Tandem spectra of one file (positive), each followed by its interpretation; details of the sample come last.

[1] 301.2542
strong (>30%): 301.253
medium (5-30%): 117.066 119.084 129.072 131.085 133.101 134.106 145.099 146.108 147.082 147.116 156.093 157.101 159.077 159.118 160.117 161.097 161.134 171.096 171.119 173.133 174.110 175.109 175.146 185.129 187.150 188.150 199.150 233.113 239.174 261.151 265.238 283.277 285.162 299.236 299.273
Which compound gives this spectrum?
Tentative composition C21H33O+. tR 11.0 min.

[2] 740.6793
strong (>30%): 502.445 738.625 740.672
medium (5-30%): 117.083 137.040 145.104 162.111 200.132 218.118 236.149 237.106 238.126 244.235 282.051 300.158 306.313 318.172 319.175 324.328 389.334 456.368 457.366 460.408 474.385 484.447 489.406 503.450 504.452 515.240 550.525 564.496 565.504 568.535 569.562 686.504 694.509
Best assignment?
Tentative composition C45H90NO6+. tR 11.6 min.
Fragment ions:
  162.111 C7H16NO3+
  218.118 C13H16NO2+
  236.149 C10H22NO5+
  306.313 C21H40N+
  324.328 C21H42NO+
  456.368 C26H50NO5+
  502.445 C29H60NO5+
  550.525 C35H68NO3+ loss of C10H22O3
  568.535 C35H70NO4+ loss of C10H20O2
  740.672 C45H90NO6+ (precursor)

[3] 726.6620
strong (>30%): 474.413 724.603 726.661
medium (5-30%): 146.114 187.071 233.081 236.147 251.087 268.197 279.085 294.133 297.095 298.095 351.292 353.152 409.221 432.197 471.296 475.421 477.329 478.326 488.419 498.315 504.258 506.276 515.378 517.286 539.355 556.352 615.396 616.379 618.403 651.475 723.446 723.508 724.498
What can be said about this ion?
Tentative composition C44H88NO6+. Much of the strong signal is not assigned to this ion. tR 12.8 min.

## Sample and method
Species: Cyanobacteria
Mass spectrometer: maXis
Study design: A crude extract library of field-collected marine cyanobacteria from Panama and the Red Sea, profiled by LC-MS/MS for natural product discovery. Each run is a different field collection, with no designed comparison between groups.
Preparation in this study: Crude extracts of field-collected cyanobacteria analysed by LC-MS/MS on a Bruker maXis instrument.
Method: maXis LC-MS/MS
Material: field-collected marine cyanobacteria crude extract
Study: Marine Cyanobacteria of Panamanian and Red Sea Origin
